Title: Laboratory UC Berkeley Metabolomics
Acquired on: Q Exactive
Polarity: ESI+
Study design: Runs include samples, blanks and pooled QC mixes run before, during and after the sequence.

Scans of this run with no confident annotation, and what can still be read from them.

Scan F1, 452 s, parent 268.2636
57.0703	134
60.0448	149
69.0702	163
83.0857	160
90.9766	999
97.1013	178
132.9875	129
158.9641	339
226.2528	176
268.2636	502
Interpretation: Tentative composition C17H34NO+. A better scan would help confirm this.

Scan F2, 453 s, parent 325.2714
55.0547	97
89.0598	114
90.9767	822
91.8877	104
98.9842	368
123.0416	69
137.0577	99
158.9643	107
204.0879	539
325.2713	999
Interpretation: Composition C18H38NaO3+; not identified further. This ion alone may not settle the call. Much of the strong signal is not assigned to this ion.

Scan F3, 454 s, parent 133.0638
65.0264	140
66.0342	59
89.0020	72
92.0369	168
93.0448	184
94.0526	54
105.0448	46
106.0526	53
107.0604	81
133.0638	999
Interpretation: Neutral losses: HCN to 106.0526. By mass alone: 105.0448 C6H5N2+, 93.0448 C5H5N2+, 66.0342 C4H4N+. Formula: undetermined. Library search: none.

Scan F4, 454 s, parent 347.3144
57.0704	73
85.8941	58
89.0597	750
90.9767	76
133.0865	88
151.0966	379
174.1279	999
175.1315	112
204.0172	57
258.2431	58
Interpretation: C20H43O4+; most likely C20H42O4 as [M+H]+. No structure assigned. A better scan would help confirm this.
Annotated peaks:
151.0966: C6H15O4+
57.0704: C4H9+
Candidates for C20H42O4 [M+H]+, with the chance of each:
2-[2-(2-tetradecoxyethoxy)ethoxy]ethanol, CCCCCCCCCCCCCCOCCOCCOCCO (44%)
something else (56%)

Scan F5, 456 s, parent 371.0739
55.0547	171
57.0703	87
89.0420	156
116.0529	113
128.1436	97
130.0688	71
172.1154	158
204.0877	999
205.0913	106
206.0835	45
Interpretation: By mass alone: 128.1436 C8H18N+, 57.0703 C4H9+, 55.0547 C4H7+. Candidate ion formulas, none certain: C15H19N2O5S2+, score 0.20. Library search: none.

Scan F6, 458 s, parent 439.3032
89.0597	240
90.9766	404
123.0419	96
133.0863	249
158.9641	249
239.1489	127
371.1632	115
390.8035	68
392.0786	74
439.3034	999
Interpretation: Tentative composition C23H44NaO6+. This ion alone may not settle the call.

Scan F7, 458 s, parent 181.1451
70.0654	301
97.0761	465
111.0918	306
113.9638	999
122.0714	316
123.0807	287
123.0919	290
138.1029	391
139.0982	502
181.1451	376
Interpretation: Tentative composition C9H17N4+. The call may need more than this one scan.
Annotated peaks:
181.1451: C9H17N4+ (precursor)
139.0982: C6H11N4+ (loss of C3H6)
138.1029: C7H12N3+ (loss of C2H5N)
123.0919: C7H11N2+ (loss of C2H6N2)
122.0714: C6H8N3+ (loss of C3H9N)
111.0918: C6H11N2+ (loss of C3H6N2)
97.0761: C5H9N2+ (loss of C4H8N2)
70.0654: C4H8N+

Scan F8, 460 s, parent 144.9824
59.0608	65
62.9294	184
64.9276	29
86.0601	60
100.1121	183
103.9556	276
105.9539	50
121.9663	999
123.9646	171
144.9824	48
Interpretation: Likely inorganic or metal-containing ion.

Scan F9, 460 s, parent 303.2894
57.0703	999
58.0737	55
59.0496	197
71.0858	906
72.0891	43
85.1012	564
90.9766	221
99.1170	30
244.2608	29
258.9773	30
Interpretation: Tentatively 1-(1-dodecoxypropan-2-yloxy)propan-2-ol, CCCCCCCCCCCCOCC(C)OCC(C)O or a related isomer (C18H38O3, [M+H]+). Likely class: Organooxygen compounds.
Annotated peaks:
85.1012: C6H13+
71.0858: C5H11+
59.0496: C3H7O+
57.0703: C4H9+
Candidates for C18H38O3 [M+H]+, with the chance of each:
1-(1-dodecoxypropan-2-yloxy)propan-2-ol, CCCCCCCCCCCCOCC(C)OCC(C)O (53%)
2-(2-dodecoxypropoxy)propan-1-ol, CCCCCCCCCCCCOC(C)COC(C)CO (8%)
2-(2-tetradecoxyethoxy)ethanol, CCCCCCCCCCCCCCOCCOCCO (3%)
something else (36%)

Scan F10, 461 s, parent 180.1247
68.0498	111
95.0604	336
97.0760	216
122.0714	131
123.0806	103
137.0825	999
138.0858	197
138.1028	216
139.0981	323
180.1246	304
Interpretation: Tentative composition C8H14N5+.
Annotated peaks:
180.1246: C8H14N5+ (precursor)
139.0981: C6H11N4+ (loss of C2H3N)
138.1028: C7H12N3+ (loss of CH2N2)
137.0825: C6H9N4+ (loss of C2H5N)
122.0714: C6H8N3+ (loss of C2H6N2)
97.0760: C5H9N2+ (loss of C3H5N3)
95.0604: C5H7N2+ (loss of C3H7N3)
68.0498: C4H6N+

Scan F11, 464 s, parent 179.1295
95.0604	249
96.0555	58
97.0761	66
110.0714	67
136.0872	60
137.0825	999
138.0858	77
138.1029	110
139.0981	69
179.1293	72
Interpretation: C9H15N4+; most likely C9H14N4 as [M+H]+. No structure assigned.
Annotated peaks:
179.1293: C9H15N4+ (precursor)
139.0981: C6H11N4+ (loss of C3H4)
138.1029: C7H12N3+ (loss of C2H3N)
137.0825: C6H9N4+ (loss of C3H6)
136.0872: C7H10N3+ (loss of C2H5N)
110.0714: C5H8N3+ (loss of C4H7N)
97.0761: C5H9N2+ (loss of C4H6N2)
96.0555: C4H6N3+ (loss of C5H9N)
95.0604: C5H7N2+ (loss of C4H8N2)

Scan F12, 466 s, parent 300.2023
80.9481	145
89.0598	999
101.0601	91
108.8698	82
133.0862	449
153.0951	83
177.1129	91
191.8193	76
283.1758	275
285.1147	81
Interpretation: Likely Hexaethylene glycol, OCCOCCOCCOCCOCCOCCO (C12H26O7, [M+NH4]+). Likely class: Organooxygen compounds. A better scan would help confirm this.
Annotated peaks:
283.1758: C12H27O7+ (loss of NH3)
133.0862: C6H13O3+
101.0601: C5H9O2+
89.0598: C4H9O2+
Candidates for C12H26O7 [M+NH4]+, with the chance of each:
Hexaethylene glycol, OCCOCCOCCOCCOCCOCCO (90%)
something else (10%)

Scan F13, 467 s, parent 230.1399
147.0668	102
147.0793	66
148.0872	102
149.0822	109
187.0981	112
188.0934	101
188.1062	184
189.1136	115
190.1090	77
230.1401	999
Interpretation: Tentative composition C12H16N5+. A better scan would help confirm this.
Annotated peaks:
230.1401: C12H16N5+ (precursor)
190.1090: C9H12N5+ (loss of C3H4)
189.1136: C10H13N4+ (loss of C2H3N)
188.1062: C10H12N4+•
188.0934: C9H10N5+ (loss of C3H6)
187.0981: C10H11N4+ (loss of C2H5N)
149.0822: C7H9N4+ (loss of C5H7N)
148.0872: C8H10N3+ (loss of C4H6N2)
147.0793: C8H9N3+•
147.0668: C7H7N4+ (loss of C5H9N)

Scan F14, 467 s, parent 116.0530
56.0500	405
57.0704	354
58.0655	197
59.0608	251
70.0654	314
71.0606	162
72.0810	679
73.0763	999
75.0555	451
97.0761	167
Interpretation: C5H10NS+; most likely C5H9NS as [M+H]+. No structure assigned. Much of the strong signal is not assigned to this ion.

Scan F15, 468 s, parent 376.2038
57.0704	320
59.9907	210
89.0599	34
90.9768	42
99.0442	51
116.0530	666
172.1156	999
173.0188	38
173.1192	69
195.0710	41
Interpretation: By mass alone: 99.0442 C5H7O2+, 57.0704 C4H9+. Formula: undetermined. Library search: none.

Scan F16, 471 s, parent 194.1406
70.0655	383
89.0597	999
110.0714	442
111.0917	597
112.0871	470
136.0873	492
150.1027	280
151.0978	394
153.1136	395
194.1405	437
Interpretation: Composition C9H16N5+; not identified further. This ion alone may not settle the call.
Annotated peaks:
194.1405: C9H16N5+ (precursor)
153.1136: C7H13N4+ (loss of C2H3N)
151.0978: C7H11N4+ (loss of C2H5N)
150.1027: C8H12N3+ (loss of CH4N2)
136.0873: C7H10N3+ (loss of C2H6N2)
112.0871: C5H10N3+ (loss of C4H6N2)
111.0917: C6H11N2+ (loss of C3H5N3)
110.0714: C5H8N3+ (loss of C4H8N2)
70.0655: C4H8N+

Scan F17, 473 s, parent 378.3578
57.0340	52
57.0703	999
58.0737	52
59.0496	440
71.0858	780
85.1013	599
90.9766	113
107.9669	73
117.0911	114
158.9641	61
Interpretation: Tentatively 1-[1-(1-dodecoxypropan-2-yloxy)propan-2-yloxy]propan-2-ol, CCCCCCCCCCCCOCC(C)OCC(C)OCC(C)O or a related isomer (C21H44O4, [M+NH4]+). Likely class: Organooxygen compounds.
Annotated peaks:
117.0911: C6H13O2+
85.1013: C6H13+
71.0858: C5H11+
59.0496: C3H7O+
57.0703: C4H9+
57.0340: C3H5O+
Candidates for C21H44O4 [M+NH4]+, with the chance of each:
1-[1-(1-dodecoxypropan-2-yloxy)propan-2-yloxy]propan-2-ol, CCCCCCCCCCCCOCC(C)OCC(C)OCC(C)O (69%)
2-[2-(2-dodecoxypropoxy)propoxy]propan-1-ol, CCCCCCCCCCCCOC(C)COC(C)COC(C)CO (8%)
something else (23%)

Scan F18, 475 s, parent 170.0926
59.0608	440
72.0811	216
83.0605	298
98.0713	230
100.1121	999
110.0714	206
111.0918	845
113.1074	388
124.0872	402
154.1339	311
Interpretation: C7H12N3O2+; most likely C7H11N3O2 as [M+H]+. No structure assigned.
Annotated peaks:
124.0872: C6H10N3+ (loss of CH2O2)
111.0918: C6H11N2+ (loss of CHNO2)
110.0714: C5H8N3+ (loss of C2H4O2)
98.0713: C4H8N3+ (loss of C3H4O2)
83.0605: C4H7N2+ (loss of C3H5NO2)
72.0811: C4H10N+ (loss of C3H2N2O2)
59.0608: C2H7N2+
Candidates, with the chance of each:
1-Methyl-L-histidine, Cn1cnc(CC(N)C(=O)O)c1 as [M+H]+ (6%)
3-methylhistidine, C[n+]1c[nH]cc1CC(N)C(=O)O as [M+H]+ (6%)
2-(1H-imidazol-5-ylmethylamino)propanoic acid, CC(NCc1cnc[nH]1)C(=O)O as [M+H]+ (4%)
something else (84%)

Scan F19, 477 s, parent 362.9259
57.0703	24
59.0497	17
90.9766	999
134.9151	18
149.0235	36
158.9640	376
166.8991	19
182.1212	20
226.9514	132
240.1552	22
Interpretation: Probably not a sample metabolite as such: salt cluster ion, C5H5O10Na6+.

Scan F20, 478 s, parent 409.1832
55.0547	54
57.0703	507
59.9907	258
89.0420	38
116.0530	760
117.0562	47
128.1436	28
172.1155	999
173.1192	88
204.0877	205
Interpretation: By mass alone: 57.0703 C4H9+, 55.0547 C4H7+. Formula: undetermined. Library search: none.

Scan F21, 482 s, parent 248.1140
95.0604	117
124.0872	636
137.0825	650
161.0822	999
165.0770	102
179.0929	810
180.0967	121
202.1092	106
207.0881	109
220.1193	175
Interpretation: Tentative composition C11H14N5O2+.
Annotated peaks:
220.1193: C10H14N5O+ (loss of CO)
207.0881: C9H11N4O2+ (loss of C2H3N)
202.1092: C10H12N5+ (loss of CH2O2)
179.0929: C8H11N4O+ (loss of C3H3NO)
165.0770: C7H9N4O+ (loss of C4H5NO)
161.0822: C8H9N4+ (loss of C3H5NO2)
137.0825: C6H9N4+
124.0872: C6H10N3+
95.0604: C5H7N2+

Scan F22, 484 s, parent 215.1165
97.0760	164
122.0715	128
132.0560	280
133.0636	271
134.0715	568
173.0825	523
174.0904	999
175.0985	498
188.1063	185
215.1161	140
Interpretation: Neutral losses: HCN to 188.1063. By mass alone: 97.0760 C5H9N2+. Formula: undetermined. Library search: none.

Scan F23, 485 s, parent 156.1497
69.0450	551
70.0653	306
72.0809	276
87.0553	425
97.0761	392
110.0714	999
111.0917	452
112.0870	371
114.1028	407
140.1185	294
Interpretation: C8H18N3+; most likely C8H17N3 as [M+H]+. No structure assigned.
Annotated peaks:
140.1185: C7H14N3+ (loss of CH4)
114.1028: C5H12N3+ (loss of C3H6)
112.0870: C5H10N3+ (loss of C3H8)
111.0917: C6H11N2+ (loss of C2H7N)
97.0761: C5H9N2+ (loss of C3H9N)
72.0809: C4H10N+ (loss of C4H8N2)
70.0653: C4H8N+ (loss of C4H10N2)
69.0450: C3H5N2+ (loss of C5H13N)

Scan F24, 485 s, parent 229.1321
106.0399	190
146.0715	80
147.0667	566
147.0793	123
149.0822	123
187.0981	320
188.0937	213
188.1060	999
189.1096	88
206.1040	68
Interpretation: Formula: undetermined. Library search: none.

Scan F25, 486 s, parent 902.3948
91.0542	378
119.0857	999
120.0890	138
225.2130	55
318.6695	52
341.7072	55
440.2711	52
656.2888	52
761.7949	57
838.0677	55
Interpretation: By mass alone: 119.0857 C9H11+, 91.0542 C7H7+. Formula: undetermined. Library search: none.

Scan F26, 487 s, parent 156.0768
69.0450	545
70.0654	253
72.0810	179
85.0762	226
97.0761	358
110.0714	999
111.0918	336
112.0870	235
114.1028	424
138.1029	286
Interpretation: [M+H]+ of C6H9N3O2; best candidate, uncertain: histidine, NC(Cc1c[nH]cn1)C(=O)O.
Annotated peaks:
112.0870: C5H10N3+ (loss of CO2)
110.0714: C5H8N3+ (loss of CH2O2)
97.0761: C5H9N2+ (loss of CHNO2)
85.0762: C4H9N2+ (loss of C2HNO2)
72.0810: C4H10N+ (loss of C2N2O2)
70.0654: C4H8N+ (loss of C2H2N2O2)
69.0450: C3H5N2+ (loss of C3H5NO2)
Candidates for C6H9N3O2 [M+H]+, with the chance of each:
histidine, NC(Cc1c[nH]cn1)C(=O)O (63%)
something else (37%)

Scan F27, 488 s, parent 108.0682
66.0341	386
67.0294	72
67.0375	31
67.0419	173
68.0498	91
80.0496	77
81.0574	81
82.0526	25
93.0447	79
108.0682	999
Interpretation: Neutral losses: HCN to 81.0574. By mass alone: 93.0447 C5H5N2+, 80.0496 C5H6N+, 68.0498 C4H6N+, 67.0294 C3H3N2+, 66.0341 C4H4N+. Formula: undetermined. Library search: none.

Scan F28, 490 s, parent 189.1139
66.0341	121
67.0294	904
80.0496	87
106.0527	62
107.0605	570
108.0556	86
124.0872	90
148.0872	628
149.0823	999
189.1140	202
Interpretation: Tentative composition C10H13N4+. A better scan would help confirm this.
Annotated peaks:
189.1140: C10H13N4+ (precursor)
149.0823: C7H9N4+ (loss of C3H4)
148.0872: C8H10N3+ (loss of C2H3N)
124.0872: C6H10N3+ (loss of C4H3N)
108.0556: C5H6N3+ (loss of C5H7N)
107.0605: C6H7N2+ (loss of C4H6N2)
80.0496: C5H6N+
67.0294: C3H3N2+
66.0341: C4H4N+

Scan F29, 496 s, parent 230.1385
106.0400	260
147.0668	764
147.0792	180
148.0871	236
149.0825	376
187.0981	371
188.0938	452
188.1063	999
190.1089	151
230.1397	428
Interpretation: By mass alone: 106.0400 C5H4N3+. Formula: undetermined. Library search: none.

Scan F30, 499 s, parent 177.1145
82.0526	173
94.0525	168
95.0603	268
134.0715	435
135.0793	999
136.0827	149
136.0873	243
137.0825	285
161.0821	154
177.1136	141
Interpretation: C9H13N4+; most likely C9H12N4 as [M+H]+. No structure assigned. A better scan would help confirm this.
Annotated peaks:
177.1136: C9H13N4+ (precursor)
161.0821: C8H9N4+ (loss of CH4)
137.0825: C6H9N4+ (loss of C3H4)
136.0873: C7H10N3+ (loss of C2H3N)
135.0793: C7H9N3+•
134.0715: C7H8N3+ (loss of C2H5N)
95.0603: C5H7N2+ (loss of C4H6N2)
94.0525: C5H6N2+•
